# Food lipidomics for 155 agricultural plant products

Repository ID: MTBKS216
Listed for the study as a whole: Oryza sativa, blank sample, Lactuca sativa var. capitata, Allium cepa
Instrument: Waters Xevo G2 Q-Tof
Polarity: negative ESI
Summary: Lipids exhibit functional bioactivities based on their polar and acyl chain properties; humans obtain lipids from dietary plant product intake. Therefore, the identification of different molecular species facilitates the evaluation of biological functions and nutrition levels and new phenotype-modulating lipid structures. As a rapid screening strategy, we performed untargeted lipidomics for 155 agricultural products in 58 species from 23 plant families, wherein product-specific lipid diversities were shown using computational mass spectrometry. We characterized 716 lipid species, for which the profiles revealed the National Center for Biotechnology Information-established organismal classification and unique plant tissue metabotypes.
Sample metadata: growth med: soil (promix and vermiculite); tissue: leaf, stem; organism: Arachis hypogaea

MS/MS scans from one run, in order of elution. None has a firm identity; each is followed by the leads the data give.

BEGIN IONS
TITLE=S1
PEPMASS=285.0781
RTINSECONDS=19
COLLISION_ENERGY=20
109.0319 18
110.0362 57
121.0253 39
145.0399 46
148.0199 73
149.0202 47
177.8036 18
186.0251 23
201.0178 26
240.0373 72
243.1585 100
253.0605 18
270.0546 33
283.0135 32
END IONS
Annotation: Tentative composition C16H13O5-. Another ion of the same compound would help confirm this. Some main peaks are unassigned, so the spectrum may be mixed.

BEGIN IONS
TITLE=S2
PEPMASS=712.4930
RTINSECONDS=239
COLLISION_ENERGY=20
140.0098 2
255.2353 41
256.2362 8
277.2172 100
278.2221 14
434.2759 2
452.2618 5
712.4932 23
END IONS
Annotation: Likely formula C39H72NO8P ([M-H]-, ion C39H71NO8P-). Likely class: Glycerophospholipids. A better scan would help confirm this. Confidence 0.93.
Fragment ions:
712.4932 C39H71NO8P- precursor
277.2172 C18H29O2-
Ranked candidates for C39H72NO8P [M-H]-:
CCC=CCC=CCC=CCCCCCCCC(=O)OCC(O)COP(=O)(O)OCCNC(=O)CCCCCCCCCCCCCCC: 0.09
something else: 0.91

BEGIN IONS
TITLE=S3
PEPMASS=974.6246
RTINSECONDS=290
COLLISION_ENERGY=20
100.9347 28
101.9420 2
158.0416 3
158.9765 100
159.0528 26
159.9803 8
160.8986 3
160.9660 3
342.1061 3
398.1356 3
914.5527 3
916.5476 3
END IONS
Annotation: Tentative composition C49H92F3NO12P-. Another ion of the same compound would help confirm this. Some main peaks are unassigned, so the spectrum may be mixed.

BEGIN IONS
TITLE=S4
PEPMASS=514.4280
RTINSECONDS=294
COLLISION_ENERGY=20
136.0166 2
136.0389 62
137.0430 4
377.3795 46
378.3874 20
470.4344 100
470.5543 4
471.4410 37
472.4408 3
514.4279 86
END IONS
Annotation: Tentatively N-hexacosanoylanthranilic acid, CCCCCCCCCCCCCCCCCCCCCCCCCC(=O)Nc1ccccc1C(=O)O or a related isomer (C33H57NO3, [M-H]-). Likely class: Benzene and substituted derivatives. Confidence 0.50.
Fragment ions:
514.4279 C33H56NO3- precursor
470.4344 C32H56NO- (CO2 lost)
377.3795 C26H49O- (C7H7NO2 lost)
Ranked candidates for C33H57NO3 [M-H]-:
N-hexacosanoylanthranilic acid, CCCCCCCCCCCCCCCCCCCCCCCCCC(=O)Nc1ccccc1C(=O)O: 0.50
4-(hexacosanoylamino)benzoic acid, CCCCCCCCCCCCCCCCCCCCCCCCCC(=O)Nc1ccc(C(=O)O)cc1: 0.30
something else: 0.20

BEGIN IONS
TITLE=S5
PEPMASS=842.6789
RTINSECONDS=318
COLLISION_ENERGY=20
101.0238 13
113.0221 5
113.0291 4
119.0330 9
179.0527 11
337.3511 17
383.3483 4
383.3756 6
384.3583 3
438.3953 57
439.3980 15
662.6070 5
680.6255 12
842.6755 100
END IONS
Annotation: Likely the lipid HexCer 42:1;O4 (C48H93NO10, [M-H]-). Another ion of the same compound would help confirm this. Confidence 0.82.
Fragment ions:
842.6755 C48H92NO10- precursor
662.6070 C42H80NO4- (C6H12O6 lost)
438.3953 C27H52NO3-
101.0238 C4H5O3-

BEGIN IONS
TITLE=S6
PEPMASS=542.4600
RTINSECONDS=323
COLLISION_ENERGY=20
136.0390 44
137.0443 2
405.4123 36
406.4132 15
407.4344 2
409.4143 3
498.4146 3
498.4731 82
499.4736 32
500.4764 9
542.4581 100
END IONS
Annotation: Tentative composition C35H60NO3-. A better scan would help confirm this.
